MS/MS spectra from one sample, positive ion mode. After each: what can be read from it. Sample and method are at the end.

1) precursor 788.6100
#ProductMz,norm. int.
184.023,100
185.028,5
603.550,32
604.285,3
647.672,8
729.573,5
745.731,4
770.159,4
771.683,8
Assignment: A weak lead: PC 36:1, C44H86NO8P, [M+H]+. RT = 4973 s.
Peak formulas, by exact mass: 729.573 C42H82O7P+ (loss of C2H5NO) | 184.023 C7H6NO5+

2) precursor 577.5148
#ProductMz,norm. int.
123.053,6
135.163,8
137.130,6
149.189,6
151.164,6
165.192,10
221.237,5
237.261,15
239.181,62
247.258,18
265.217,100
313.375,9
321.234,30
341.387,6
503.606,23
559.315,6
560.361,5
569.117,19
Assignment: Ion formula probably C37H69O4+. This scan alone may not settle the call. RT = 4979 s

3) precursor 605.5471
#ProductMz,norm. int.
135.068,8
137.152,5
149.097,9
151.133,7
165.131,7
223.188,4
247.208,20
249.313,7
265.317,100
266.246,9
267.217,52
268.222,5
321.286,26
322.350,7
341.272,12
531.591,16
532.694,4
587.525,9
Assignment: Ion formula probably C39H73O4+. This scan alone may not settle the call. RT = 4991 s

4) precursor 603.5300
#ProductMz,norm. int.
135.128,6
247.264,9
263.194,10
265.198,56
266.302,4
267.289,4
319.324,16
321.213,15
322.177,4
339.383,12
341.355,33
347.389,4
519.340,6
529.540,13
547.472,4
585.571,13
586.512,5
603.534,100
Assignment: Ion formula probably C39H71O4+. RT = 4995 s

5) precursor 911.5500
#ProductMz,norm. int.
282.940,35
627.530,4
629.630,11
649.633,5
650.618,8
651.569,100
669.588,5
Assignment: A weak lead: PI 38:3, C47H85O13P, [M+Na]+. This scan alone may not settle the call. RT = 4998 s.
Peak formulas, by exact mass: 651.569 C44H75O3+

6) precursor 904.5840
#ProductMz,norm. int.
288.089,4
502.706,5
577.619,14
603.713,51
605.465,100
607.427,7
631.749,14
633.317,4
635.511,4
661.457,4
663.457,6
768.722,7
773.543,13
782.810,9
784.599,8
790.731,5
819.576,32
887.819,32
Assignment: A weak lead: PI 38:4, C47H83O13P, [M+NH4]+. RT = 5002 s

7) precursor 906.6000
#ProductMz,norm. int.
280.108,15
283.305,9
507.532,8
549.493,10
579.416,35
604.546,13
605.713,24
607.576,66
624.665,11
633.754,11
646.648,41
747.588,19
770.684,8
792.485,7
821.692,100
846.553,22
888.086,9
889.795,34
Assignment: Ion formula probably C47H89NO13P+. Another ion of the same compound would help confirm this. RT = 5018 s.
Peak formulas, by exact mass: 846.553 C45H83O12P+• | 646.648 C43H84NO2+ | 607.576 C43H75O+ | 604.546 C35H74NO6+ | 579.416 C34H60O5P+ | 280.108 C14H19NO3P+

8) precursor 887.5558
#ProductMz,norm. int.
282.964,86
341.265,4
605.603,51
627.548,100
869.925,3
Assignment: Ion formula probably C45H85NaO13P+. This scan alone may not settle the call. RT = 5022 s

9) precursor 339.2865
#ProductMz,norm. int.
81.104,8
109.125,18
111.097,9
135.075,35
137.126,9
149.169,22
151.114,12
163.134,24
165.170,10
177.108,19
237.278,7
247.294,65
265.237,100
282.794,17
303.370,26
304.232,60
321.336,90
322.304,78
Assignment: The ion is C21H39O3+. This scan alone may not settle the call. Some main peaks are unassigned, so the spectrum may be mixed. RT = 5029 s

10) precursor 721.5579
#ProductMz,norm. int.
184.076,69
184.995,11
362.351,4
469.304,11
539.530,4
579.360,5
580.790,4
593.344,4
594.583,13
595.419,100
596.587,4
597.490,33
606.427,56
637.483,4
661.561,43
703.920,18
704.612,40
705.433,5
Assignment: A weak lead: SM 37:4;O2, C42H79N2O6P, [M+H-H2O]+. This scan alone may not settle the call. RT = 5035 s.
Peak formulas, by exact mass: 606.427 C35H61NO5P+ | 595.419 C33H60N2O5P+ | 594.583 C41H74N2+• | 469.304 C26H46O5P+

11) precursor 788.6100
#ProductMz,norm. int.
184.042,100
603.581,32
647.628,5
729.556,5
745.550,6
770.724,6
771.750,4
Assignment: Ion formula probably C44H87NO8P+. This scan alone may not settle the call. RT = 5038 s.
Peak formulas, by exact mass: 647.628 C43H83O3+ | 603.581 C37H80O3P+

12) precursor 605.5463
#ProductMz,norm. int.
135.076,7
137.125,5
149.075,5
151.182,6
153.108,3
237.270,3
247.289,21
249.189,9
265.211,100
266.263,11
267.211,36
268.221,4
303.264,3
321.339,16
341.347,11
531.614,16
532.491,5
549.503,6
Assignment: Ion formula probably C39H73O4+. RT = 5056 s

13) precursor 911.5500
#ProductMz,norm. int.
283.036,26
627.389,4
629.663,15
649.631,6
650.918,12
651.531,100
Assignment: A weak lead: PI 38:3, C47H85O13P, [M+Na]+. This scan alone may not settle the call. RT = 5063 s

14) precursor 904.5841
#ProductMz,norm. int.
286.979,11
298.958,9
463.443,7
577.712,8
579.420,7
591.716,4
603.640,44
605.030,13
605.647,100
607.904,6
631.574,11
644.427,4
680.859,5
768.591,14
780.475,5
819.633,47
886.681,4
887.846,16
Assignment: Ion formula probably C47H87NO13P+. RT = 5067 s

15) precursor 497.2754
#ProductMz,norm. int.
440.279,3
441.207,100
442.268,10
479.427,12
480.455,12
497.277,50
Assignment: The ion is C28H43NaO4P+. Another ion of the same compound would help confirm this. Some main peaks are unassigned, so the spectrum may be mixed. RT = 5085 s

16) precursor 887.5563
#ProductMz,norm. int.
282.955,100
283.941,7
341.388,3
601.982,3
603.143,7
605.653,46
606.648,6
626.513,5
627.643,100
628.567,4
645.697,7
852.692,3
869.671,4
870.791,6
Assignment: Ion formula probably C47H84O13P+. This scan alone may not settle the call. RT = 5087 s

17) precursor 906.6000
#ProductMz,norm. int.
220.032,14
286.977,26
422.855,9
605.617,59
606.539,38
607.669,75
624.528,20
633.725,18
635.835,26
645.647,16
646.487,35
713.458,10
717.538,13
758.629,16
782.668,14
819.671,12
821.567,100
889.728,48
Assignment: Ion formula probably C47H89NO13P+. RT = 5094 s

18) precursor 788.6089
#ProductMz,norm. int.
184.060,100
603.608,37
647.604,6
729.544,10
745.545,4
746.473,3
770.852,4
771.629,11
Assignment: A weak lead: PC 36:1, C44H86NO8P, [M+H]+. This scan alone may not settle the call. RT = 5101 s.
Peak formulas, by exact mass: 647.604 C39H84O4P+ | 184.060 C8H10NO4+

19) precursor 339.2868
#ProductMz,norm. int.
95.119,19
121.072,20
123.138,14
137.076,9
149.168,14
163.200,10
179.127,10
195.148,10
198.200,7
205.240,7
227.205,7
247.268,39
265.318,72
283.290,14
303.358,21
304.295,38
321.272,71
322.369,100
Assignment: The ion is C21H39O3+. This scan alone may not settle the call. Some main peaks are unassigned, so the spectrum may be mixed. RT = 5105 s

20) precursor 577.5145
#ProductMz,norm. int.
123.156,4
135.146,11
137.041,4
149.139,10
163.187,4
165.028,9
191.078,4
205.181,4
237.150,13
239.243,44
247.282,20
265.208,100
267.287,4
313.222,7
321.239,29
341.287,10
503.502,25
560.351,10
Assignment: Ion formula probably C37H69O4+. This scan alone may not settle the call. RT = 5109 s

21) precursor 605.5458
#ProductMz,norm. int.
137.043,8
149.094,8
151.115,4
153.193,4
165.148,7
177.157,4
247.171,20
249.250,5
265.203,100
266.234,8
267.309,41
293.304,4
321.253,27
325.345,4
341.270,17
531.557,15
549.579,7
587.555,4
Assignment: Ion formula probably C39H73O4+. This scan alone may not settle the call. RT = 5121 s

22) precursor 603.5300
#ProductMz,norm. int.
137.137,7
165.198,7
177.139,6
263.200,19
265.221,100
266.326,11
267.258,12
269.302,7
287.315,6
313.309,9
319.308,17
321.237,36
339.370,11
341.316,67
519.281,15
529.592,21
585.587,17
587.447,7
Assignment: Ion formula probably C39H71O4+. This scan alone may not settle the call. RT = 5125 s

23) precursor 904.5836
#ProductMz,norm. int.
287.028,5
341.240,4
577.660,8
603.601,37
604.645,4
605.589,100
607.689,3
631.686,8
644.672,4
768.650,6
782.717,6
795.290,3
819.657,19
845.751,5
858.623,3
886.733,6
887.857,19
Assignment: Ion formula probably C47H87NO13P+. RT = 5132 s.
Peak formulas, by exact mass: 605.589 C43H75N+• | 603.601 C41H79O2+ | 287.028 C11H12O7P+

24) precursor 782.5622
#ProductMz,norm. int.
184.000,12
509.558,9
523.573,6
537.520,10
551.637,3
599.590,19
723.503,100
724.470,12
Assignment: Ion formula probably C44H81NO8P+. This scan alone may not settle the call. RT = 5139 s

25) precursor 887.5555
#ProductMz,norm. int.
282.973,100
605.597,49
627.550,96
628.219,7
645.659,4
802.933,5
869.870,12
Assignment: Ion formula probably C47H84O13P+. This scan alone may not settle the call. RT = 5152 s.
Peak formulas, by exact mass: 627.550 C38H75O6+ | 605.597 C44H77+

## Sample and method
Sample origin: Homo sapiens
Instrument: LTQ Orbitrap Velos
Preparation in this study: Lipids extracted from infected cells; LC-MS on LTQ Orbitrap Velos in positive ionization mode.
Run details: dose: MOI 5; time: 0 h post-infection; method: lipidomics, positive ionization, LTQ Orbitrap Velos; strain: 2B4; treatment: icSARS-CoV infection; material: cells
Project: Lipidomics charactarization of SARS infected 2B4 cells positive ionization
Keywords: proteomics
